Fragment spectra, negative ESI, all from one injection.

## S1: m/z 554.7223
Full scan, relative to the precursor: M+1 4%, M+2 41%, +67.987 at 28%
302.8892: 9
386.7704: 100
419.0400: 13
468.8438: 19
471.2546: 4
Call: Likely inorganic or metal-containing ion. It comes off at 648 s. CE 35.

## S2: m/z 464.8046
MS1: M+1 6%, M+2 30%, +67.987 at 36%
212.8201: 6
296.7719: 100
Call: Likely inorganic or metal-containing ion. It comes off at 639 s. CE 35.

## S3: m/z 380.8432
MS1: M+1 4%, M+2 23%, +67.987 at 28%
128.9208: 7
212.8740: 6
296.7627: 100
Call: Likely inorganic or metal-containing ion. This scan alone may not settle the call. It comes off at 639 s. CE 35.

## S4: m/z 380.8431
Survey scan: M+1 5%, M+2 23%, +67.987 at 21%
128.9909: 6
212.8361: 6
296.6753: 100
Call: Likely inorganic or metal-containing ion. It comes off at 645 s. CE 35.

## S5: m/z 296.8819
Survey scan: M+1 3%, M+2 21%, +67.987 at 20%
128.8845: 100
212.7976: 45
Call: Likely inorganic or metal-containing ion. This scan alone may not settle the call. It comes off at 646 s. CE 35.

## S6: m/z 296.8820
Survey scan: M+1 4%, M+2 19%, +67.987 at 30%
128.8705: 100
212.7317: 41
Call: Likely inorganic or metal-containing ion. This scan alone may not settle the call. It comes off at 639 s. CE 35.

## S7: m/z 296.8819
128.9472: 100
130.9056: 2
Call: Likely inorganic or metal-containing ion. It comes off at 649 s. CE 35.

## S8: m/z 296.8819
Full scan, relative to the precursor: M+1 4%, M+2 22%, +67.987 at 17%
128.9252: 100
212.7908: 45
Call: Likely inorganic or metal-containing ion. This scan alone may not settle the call. It comes off at 647 s. CE 35.

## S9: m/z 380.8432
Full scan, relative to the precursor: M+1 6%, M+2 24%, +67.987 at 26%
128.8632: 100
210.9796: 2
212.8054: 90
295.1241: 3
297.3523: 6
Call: Likely inorganic or metal-containing ion. It comes off at 641 s. CE 35.

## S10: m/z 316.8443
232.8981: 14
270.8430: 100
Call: Likely inorganic or metal-containing ion. This scan alone may not settle the call. It comes off at 652 s. CE 35.

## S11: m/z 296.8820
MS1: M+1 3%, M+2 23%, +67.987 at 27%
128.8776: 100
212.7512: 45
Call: Likely inorganic or metal-containing ion. This scan alone may not settle the call. It comes off at 644 s. CE 35.

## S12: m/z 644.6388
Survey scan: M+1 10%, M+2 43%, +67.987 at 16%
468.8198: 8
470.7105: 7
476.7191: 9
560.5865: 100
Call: Likely inorganic or metal-containing ion. It comes off at 649 s. CE 35.

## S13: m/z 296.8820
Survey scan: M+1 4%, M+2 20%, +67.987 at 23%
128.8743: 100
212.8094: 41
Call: Likely inorganic or metal-containing ion. This scan alone may not settle the call. It comes off at 642 s. CE 35.

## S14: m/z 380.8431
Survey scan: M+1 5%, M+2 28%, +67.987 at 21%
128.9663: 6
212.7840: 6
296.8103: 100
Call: Likely inorganic or metal-containing ion. This scan alone may not settle the call. It comes off at 643 s. CE 35.

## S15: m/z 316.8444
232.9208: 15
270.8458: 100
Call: Likely inorganic or metal-containing ion. This scan alone may not settle the call. It comes off at 650 s. CE 35.

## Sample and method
Listed for the study as a whole: Petroselinum crispum, blank sample
Instrument: LTQ-FT (Thermo Fisher Scientific)
Sample: treatment: cultivation shelf grown; cultivar: Paramount; organism: Petroselinum crispum
Study: LC-MS analysis of parsley
